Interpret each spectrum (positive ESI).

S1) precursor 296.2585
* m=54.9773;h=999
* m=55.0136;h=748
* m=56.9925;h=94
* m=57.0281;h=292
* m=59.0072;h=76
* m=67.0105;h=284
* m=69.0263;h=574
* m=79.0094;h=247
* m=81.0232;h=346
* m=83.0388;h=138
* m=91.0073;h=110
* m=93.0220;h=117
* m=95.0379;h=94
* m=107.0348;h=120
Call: Composition C18H34NO2+; not identified further. A better scan would help confirm this. Much of the strong signal is not assigned to this ion. Elutes at 202 s.

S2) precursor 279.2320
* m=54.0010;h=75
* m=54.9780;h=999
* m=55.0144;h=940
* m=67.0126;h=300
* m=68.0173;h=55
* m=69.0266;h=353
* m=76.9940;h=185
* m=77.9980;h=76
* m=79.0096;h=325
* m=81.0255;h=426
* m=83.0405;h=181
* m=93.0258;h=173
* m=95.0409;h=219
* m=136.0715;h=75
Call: Composition C18H31O2+; not identified further. A better scan would help confirm this. Much of the strong signal is not assigned to this ion. Elutes at 202 s.

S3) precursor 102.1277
* m=50.0134;h=77
* m=58.0649;h=999 <C3H8N+ (C3H8 lost)>
* m=77.0386;h=157
Call: Likely formula C6H15N ([M+H]+, ion C6H16N+). Class: Organonitrogen compounds. Elutes at 208 s.
Structure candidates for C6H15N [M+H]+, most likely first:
Triethylamine, CCN(CC)CC (38%)
1,3-Dimethylbutylamine, CC(C)CC(C)N (8%)
Dipropylamine, CCCNCCC (8%)
none of these (46%)

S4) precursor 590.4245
* m=57.0688;h=443 <C4H9+>
* m=58.0655;h=129
* m=69.0699;h=151 <C5H9+>
* m=71.0849;h=436 <C5H11+>
* m=73.0647;h=147 <C4H9O+>
* m=85.1008;h=266 <C6H13+>
* m=89.0598;h=999
* m=90.0620;h=105
* m=95.0831;h=115
* m=121.0655;h=215 <C8H9O+>
* m=133.0850;h=316
* m=147.0811;h=234 <C10H11O+>
* m=247.2026;h=202
* m=291.2309;h=170 <C19H31O2+>
Call: Likely formula C31H56O9 ([M+NH4]+, ion C31H60NO9+). Class: Phenol ethers. Elutes at 208 s.
Structure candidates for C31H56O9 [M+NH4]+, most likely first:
CCCCCCCCCc1ccc(OCCOCCOCCOCCOCCOCCOCCOCCO)cc1 (48%)
CCCCCCCCCc1ccccc1OCCOCCOCCOCCOCCOCCOCCOCCO (4%)
CC(C)CCCCCCc1cccc(OCCOCCOCCOCCOCCOCCOCCOCCO)c1 (4%)
CCCCCCC(C)(C)c1ccc(OCCOCCOCCOCCOCCOCCOCCOCCO)cc1 (3%)
none of these (41%)

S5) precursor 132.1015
* m=51.0219;h=41 <C4H3+ (C2H11NO2 lost)>
* m=55.0158;h=44
* m=55.9322;h=48
* m=56.0482;h=34
* m=58.0644;h=999 <C3H8N+ (C3H6O2 lost)>
* m=59.0715;h=204
* m=60.0813;h=35
* m=62.9256;h=35
* m=64.9243;h=31
* m=65.0370;h=49 <C5H5+ (CH9NO2 lost)>
* m=77.0382;h=91
* m=81.0670;h=25
* m=91.0565;h=142
* m=116.0557;h=29
Call: Likely formula C6H13NO2 ([M+H]+, ion C6H14NO2+). Elutes at 216 s.
Structure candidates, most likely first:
Alanine betaine, CC(C(=O)[O-])[N+](C)(C)C as [M+H]+ (32%)
(2-methoxy-2-oxoethyl)-trimethylazanium, COC(=O)C[N+](C)(C)C as [M]+ (7%)
Beta-alanine betaine, C[N+](C)(C)CCC(=O)[O-] as [M+H]+ (4%)
(3-hydroxy-2-oxopropyl)-trimethylazanium, C[N+](C)(C)CC(=O)CO as [M]+ (4%)
none of these (53%)

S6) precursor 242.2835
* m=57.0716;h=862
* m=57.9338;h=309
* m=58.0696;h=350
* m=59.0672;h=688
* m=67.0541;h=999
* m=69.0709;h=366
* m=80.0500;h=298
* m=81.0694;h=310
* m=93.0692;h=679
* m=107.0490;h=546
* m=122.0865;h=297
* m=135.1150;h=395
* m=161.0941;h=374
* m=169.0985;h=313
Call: Tentative composition C16H36N+. Much of the strong signal is not assigned to this ion. Elutes at 218 s.

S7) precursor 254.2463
* m=51.9388;h=190
* m=55.0161;h=194
* m=55.0544;h=999 <C4H7+ (C12H25NO lost)>
* m=57.0719;h=270
* m=59.0350;h=200
* m=67.0548;h=255 <C5H7+ (C11H25NO lost)>
* m=69.0697;h=167 <C5H9+ (C11H23NO lost)>
* m=72.0446;h=148 <C3H6NO+ (C13H26 lost)>
* m=81.0689;h=377 <C6H9+ (C10H23NO lost)>
* m=82.0614;h=136
* m=83.0824;h=146
* m=91.0529;h=258 <C7H7+ (C9H25NO lost)>
* m=97.1045;h=171
* m=129.0684;h=192
Call: Likely formula C16H31NO ([M+H]+, ion C16H32NO+). Elutes at 227 s.

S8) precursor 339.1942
* m=68.9960;h=310 <C3HO2+>
* m=70.0708;h=283
* m=79.0542;h=544 <C6H7+>
* m=81.0693;h=354 <C6H9+>
* m=91.0550;h=559 <C7H7+>
* m=111.0448;h=524 <C6H7O2+>
* m=117.0687;h=963 <C9H9+>
* m=129.0696;h=848 <C10H9+>
* m=131.0832;h=999
* m=133.0997;h=305 <C10H13+>
* m=143.0832;h=451
* m=155.0847;h=301 <C12H11+ (C10H16O3 lost)>
* m=169.0985;h=529
* m=171.1142;h=301
Call: Composition C22H27O3+; not identified further. Elutes at 227 s.
Structure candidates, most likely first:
Cicaprost, CCC#CCC(C)C(O)C#CC1C(O)CC2CC(=CCOCC(=O)O)CC21 as [M+H-2H2O]+ (7%)
C#CC1(OC(C)=O)CCC2C3C=CC4=CC(=O)CCC4C3CCC21C as [M+H]+ (3%)
none of these (90%)

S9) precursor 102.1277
* m=50.0117;h=265
* m=51.0217;h=341
* m=58.0636;h=999 <C3H8N+ (C3H8 lost)>
* m=90.1631;h=20
Call: Likely Triethylamine, CCN(CC)CC (C6H15N, [M+H]+). Class: Organonitrogen compounds. Elutes at 232 s.
Structure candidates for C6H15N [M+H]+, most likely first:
Triethylamine, CCN(CC)CC (76%)
none of these (24%)

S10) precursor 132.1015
* m=51.0217;h=110 <C4H3+ (C2H11NO2 lost)>
* m=52.0282;h=44
* m=55.0179;h=48 <C3H3O+ (C3H11NO lost)>
* m=57.9330;h=70
* m=58.0662;h=999 <C3H8N+ (C3H6O2 lost)>
* m=58.9916;h=48
* m=59.0814;h=72
* m=62.9263;h=78
* m=65.0368;h=64
* m=67.0544;h=112 <C5H7+ (CH7NO2 lost)>
* m=77.0394;h=200
* m=91.0571;h=101
* m=115.0493;h=39
* m=117.0651;h=84
Call: Likely formula C6H13NO2 ([M+H]+, ion C6H14NO2+). A better scan would help confirm this. Elutes at 236 s.

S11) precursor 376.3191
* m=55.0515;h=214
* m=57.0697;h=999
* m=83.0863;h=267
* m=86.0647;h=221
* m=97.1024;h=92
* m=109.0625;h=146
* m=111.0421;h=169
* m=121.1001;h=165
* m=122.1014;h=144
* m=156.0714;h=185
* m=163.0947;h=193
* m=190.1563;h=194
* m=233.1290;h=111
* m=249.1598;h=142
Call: Fragments with one fitting formula: 97.1024 C7H13+, 83.0863 C6H11+, 57.0697 C4H9+. Ranked ion formulas (unconfirmed): C24H42NO2+, score 0.22. Elutes at 239 s.

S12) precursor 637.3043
* m=57.0702;h=742 <C4H9+>
* m=83.0476;h=304 <C5H7O+>
* m=147.1171;h=405 <C11H15+>
* m=161.1267;h=150
* m=163.0169;h=159
* m=337.0252;h=999
* m=338.0218;h=199
* m=393.0845;h=544 <C15H23O8P2+>
* m=394.0824;h=221
* m=469.1180;h=171 <C21H27O8P2+ (C12H24 lost)>
* m=525.1795;h=547 <C25H35O8P2+ (C8H16 lost)>
* m=526.1710;h=171
* m=581.2422;h=414 <C29H43O8P2+ (C4H8 lost)>
* m=581.2686;h=180
Call: Likely formula C33H50O8P2 ([M+H]+, ion C33H51O8P2+). Elutes at 250 s.
Structure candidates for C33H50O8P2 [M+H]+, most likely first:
CC(C)(C)c1ccc(OP2(=O)OCC3(CO2)COP(=O)(Oc2ccc(C(C)(C)C)cc2C(C)(C)C)OC3)c(C(C)(C)C)c1 (48%)
none of these (52%)

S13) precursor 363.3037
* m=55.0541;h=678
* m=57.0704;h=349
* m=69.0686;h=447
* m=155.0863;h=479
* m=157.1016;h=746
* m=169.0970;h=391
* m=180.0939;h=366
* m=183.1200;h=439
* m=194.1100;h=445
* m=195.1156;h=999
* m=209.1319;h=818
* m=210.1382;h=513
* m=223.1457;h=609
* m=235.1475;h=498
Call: Ranked ion formulas (unconfirmed): C27H39+, score 0.70. If C27H39+: main product ions: 235.1475 C18H19+, 209.1319 C16H17+, 195.1156 C15H15+, 157.1016 C12H13+, 155.0863 C12H11+, 69.0686 C5H9+, 57.0704 C4H9+, 55.0541 C4H7+. Elutes at 256 s.

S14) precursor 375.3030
* m=55.0548;h=244 <C4H7+>
* m=57.0711;h=343 <C4H9+>
* m=69.0702;h=999 <C5H9+>
* m=81.0726;h=174
* m=83.0880;h=203
* m=95.0878;h=227
* m=157.1004;h=91 <C12H13+>
* m=195.1177;h=143 <C15H15+ (C13H24 lost)>
* m=207.1198;h=86
* m=208.1224;h=94
* m=209.1305;h=136 <C16H17+ (C12H22 lost)>
* m=234.1402;h=165
* m=235.1450;h=243
* m=236.1532;h=97
Call: Composition C28H39+; not identified further. A better scan would help confirm this. Elutes at 257 s.

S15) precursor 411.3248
* m=55.0543;h=47 <C4H7+>
* m=57.0697;h=84 <C4H9+>
* m=69.0689;h=270 <C5H9+>
* m=81.0697;h=76 <C6H9+>
* m=107.0839;h=56 <C8H11+>
* m=131.0827;h=63
* m=135.0796;h=50 <C9H11O+>
* m=145.1034;h=67
* m=147.0780;h=52
* m=173.0957;h=999 <C12H13O+>
* m=174.1011;h=88
* m=175.1116;h=88 <C12H15O+>
* m=191.1062;h=328 <C12H15O2+>
* m=192.1096;h=44
Call: Likely formula C28H42O2 ([M+H]+, ion C28H43O2+). Class: Steroids and steroid derivatives. Elutes at 258 s.
Structure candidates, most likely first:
CC(C)C(C)C=CC(C)C1CCC2C3=C(CCC21C)C1(C)CCC(O)CC1=CC3=O as [M+H]+ (38%)
Ergosterol peroxide, CC(C)C(C)C=CC(C)C1CCC2C1(C)CCC1C23C=CC2(CC(O)CCC12C)OO3 as [M+H-H2O]+ (5%)
none of these (57%)

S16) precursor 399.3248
* m=67.0541;h=83 <C5H7+>
* m=69.0698;h=149 <C5H9+>
* m=119.0836;h=65
* m=131.0837;h=67
* m=145.1002;h=65 <C11H13+>
* m=146.1012;h=89
* m=149.0994;h=66
* m=173.0952;h=999 <C12H13O+>
* m=174.1001;h=124
* m=175.1082;h=167
* m=191.1059;h=294 <C12H15O2+>
* m=192.1084;h=62
* m=213.1345;h=56
* m=215.1429;h=53 <C15H19O+ (C12H24O lost)>
Call: Likely formula C27H42O2 ([M+H]+, ion C27H43O2+). Elutes at 259 s.
Structure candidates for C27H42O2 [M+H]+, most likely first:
CC(C)CCCC(C)C1CCC2C3C=CC4=CC(=O)CC(O)C4(C)C3CCC12C (9%)
CC(C)CCCC(C)C1CCC2C3=C(CCC21C)C1(C)CCC(=O)C2OC21CC3 (7%)
none of these (84%)

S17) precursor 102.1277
* m=58.0645;h=999 <C3H8N+ (C3H8 lost)>
* m=58.1752;h=40
* m=74.0958;h=190 <C4H12N+ (C2H4 lost)>
* m=77.0361;h=241
Call: Likely formula C6H15N ([M+H]+, ion C6H16N+). Elutes at 264 s.
Structure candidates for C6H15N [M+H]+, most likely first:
Triethylamine, CCN(CC)CC (38%)
hexylamine, CCCCCCN (15%)
1,3-Dimethylbutylamine, CC(C)CC(C)N (13%)
none of these (34%)

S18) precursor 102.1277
* m=51.0225;h=507
* m=58.0662;h=999 <C3H8N+ (C3H8 lost)>
Call: Likely formula C6H15N ([M+H]+, ion C6H16N+). Class: Organonitrogen compounds. Elutes at 268 s.
Structure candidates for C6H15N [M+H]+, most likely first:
Triethylamine, CCN(CC)CC (38%)
1,3-Dimethylbutylamine, CC(C)CC(C)N (11%)
Dipropylamine, CCCNCCC (10%)
none of these (41%)

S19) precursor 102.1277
* m=52.0233;h=137
* m=58.0647;h=999 <C3H8N+ (C3H8 lost)>
* m=59.0244;h=213
* m=59.0426;h=37
* m=60.0639;h=280
* m=75.0959;h=368
Call: Likely formula C6H15N ([M+H]+, ion C6H16N+). Class: Organonitrogen compounds. Elutes at 272 s.
Structure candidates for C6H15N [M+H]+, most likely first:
Triethylamine, CCN(CC)CC (43%)
1,3-Dimethylbutylamine, CC(C)CC(C)N (7%)
N,N-dimethylbutylamine, CCCCN(C)C (5%)
hexylamine, CCCCCCN (5%)
none of these (40%)

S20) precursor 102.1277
* m=58.0647;h=999 <C3H8N+ (C3H8 lost)>
* m=58.3702;h=38
* m=59.0697;h=179
* m=75.9253;h=152
Call: Likely formula C6H15N ([M+H]+, ion C6H16N+). Elutes at 275 s.
Structure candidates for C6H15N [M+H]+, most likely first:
Triethylamine, CCN(CC)CC (35%)
Dipropylamine, CCCNCCC (8%)
1,3-Dimethylbutylamine, CC(C)CC(C)N (7%)
none of these (50%)

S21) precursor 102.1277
* m=51.0212;h=165
* m=58.0656;h=999 <C3H8N+ (C3H8 lost)>
Call: Likely Triethylamine, CCN(CC)CC (C6H15N, [M+H]+). Class: Organonitrogen compounds. Elutes at 281 s.
Structure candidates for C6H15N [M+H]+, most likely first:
Triethylamine, CCN(CC)CC (76%)
none of these (24%)

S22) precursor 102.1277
* m=50.0174;h=152
* m=58.0663;h=999 <C3H8N+ (C3H8 lost)>
* m=72.0784;h=253
Call: Likely formula C6H15N ([M+H]+, ion C6H16N+). Class: Organonitrogen compounds. Elutes at 282 s.
Structure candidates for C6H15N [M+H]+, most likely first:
Triethylamine, CCN(CC)CC (38%)
hexylamine, CCCCCCN (10%)
1,3-Dimethylbutylamine, CC(C)CC(C)N (9%)
none of these (43%)

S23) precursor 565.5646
* m=61.0754;h=103 <C2H9N2+>
* m=71.0844;h=48 <C5H11+>
* m=82.0644;h=21
* m=281.2967;h=56 <C18H37N2+>
* m=282.2798;h=902 <C18H36NO+>
* m=283.2812;h=107
* m=284.2845;h=31
* m=299.3017;h=43
* m=309.2908;h=23
* m=309.3232;h=100 <C20H41N2+>
* m=310.3100;h=999 <C20H40NO+>
* m=311.3155;h=203
Call: [M+H]+ of C36H72N2O2; probably N-[2-(hexadecanoylamino)ethyl]octadecanamide, CCCCCCCCCCCCCCCCCC(=O)NCCNC(=O)CCCCCCCCCCCCCCC or a near isomer. Elutes at 285 s.
Structure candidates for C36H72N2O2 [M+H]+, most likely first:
N-[2-(hexadecanoylamino)ethyl]octadecanamide, CCCCCCCCCCCCCCCCCC(=O)NCCNC(=O)CCCCCCCCCCCCCCC (72%)
none of these (28%)

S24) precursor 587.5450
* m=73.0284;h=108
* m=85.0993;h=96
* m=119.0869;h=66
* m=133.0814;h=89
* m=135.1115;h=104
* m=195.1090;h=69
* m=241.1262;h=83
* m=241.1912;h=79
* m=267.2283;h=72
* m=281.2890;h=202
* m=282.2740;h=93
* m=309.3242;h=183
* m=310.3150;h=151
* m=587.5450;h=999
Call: Composition C36H72N2NaO2+; not identified further. Another ion of the same compound would help confirm this. Elutes at 290 s.

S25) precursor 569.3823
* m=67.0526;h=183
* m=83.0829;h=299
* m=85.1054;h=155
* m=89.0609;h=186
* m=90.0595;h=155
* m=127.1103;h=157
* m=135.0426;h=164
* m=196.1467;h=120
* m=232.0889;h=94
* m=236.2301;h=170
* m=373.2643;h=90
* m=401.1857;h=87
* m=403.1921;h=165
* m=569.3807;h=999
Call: Composition C30H58NaO6S+; not identified further. Another ion of the same compound would help confirm this. Elutes at 290 s.

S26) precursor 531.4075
* m=55.0186;h=52 <C3H3O+>
* m=57.0705;h=683 <C4H9+>
* m=58.0735;h=40
* m=69.0710;h=33
* m=71.0860;h=374 <C5H11+>
* m=73.0296;h=253 <C3H5O2+>
* m=77.0054;h=97 <C2H5OS+>
* m=85.1013;h=185 <C6H13+>
* m=86.1052;h=27
* m=89.0042;h=29
* m=97.1014;h=59 <C7H13+>
* m=105.0011;h=999 <C3H5O2S+>
* m=106.0053;h=25
* m=106.9991;h=62
Call: [M+H]+ of C30H58O5S; probably CCCCCCCCCCCCOC(=O)CCSCCC(=O)OCCCCCCC(O)CCCCC or a near isomer. Elutes at 295 s.
Structure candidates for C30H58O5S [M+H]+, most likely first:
Didodecyl 3,3'-sulphinylbispropionate, CCCCCCCCCCCCOC(=O)CC[S+]([O-])CCC(=O)OCCCCCCCCCCCC (30%)
CCCCCCCCCCCCOC(=O)CCSCCC(=O)OCCCCCCC(O)CCCCC (5%)
CCCCCCCCCCCCOC(=O)CCSCC(O)C(=O)OCCCCCCCCCCCC (4%)
CC(C)CCCCCCCCCOC(=O)CC[S+]([O-])CCC(=O)OCCCCCCCCCC(C)C (in silico) (3%)
CCCCCCCCCCCCOC(=O)CCSCCC(=O)OCCCCCCCCCCCCO (in silico) (3%)
none of these (55%)

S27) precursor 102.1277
* m=51.0228;h=222
* m=58.0652;h=999 <C3H8N+ (C3H8 lost)>
* m=58.1727;h=75
* m=58.9267;h=27
Call: Likely formula C6H15N ([M+H]+, ion C6H16N+). Class: Organonitrogen compounds. Elutes at 296 s.
Structure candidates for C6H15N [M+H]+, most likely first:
Triethylamine, CCN(CC)CC (38%)
1,3-Dimethylbutylamine, CC(C)CC(C)N (10%)
4-methylpentan-1-amine, CC(C)CCCN (9%)
none of these (43%)

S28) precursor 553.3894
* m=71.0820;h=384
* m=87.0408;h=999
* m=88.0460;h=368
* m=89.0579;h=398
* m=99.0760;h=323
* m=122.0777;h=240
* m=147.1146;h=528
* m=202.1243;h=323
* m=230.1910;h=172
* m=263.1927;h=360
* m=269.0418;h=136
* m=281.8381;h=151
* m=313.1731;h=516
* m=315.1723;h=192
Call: Tentative composition C30H58NaO5S+. A better scan would help confirm this. Much of the strong signal is not assigned to this ion. Elutes at 298 s.

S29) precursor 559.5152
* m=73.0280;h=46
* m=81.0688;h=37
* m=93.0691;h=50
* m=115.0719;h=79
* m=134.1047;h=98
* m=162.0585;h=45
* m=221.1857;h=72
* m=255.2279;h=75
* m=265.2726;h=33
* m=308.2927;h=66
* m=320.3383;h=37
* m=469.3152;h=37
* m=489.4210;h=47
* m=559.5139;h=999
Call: Composition C34H68N2NaO2+; not identified further. Another ion of the same compound would help confirm this. Elutes at 301 s.

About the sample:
Study organism: Marine sponges, algae and tunicates
Study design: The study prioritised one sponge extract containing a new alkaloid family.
Sample metadata: extract: n-BuOH partition of EtOH extract; method: UPLC-QTOF MS/MS, Agilent 6545; material: marine sponge n-BuOH extract
Dataset: Marine Specimens Lab
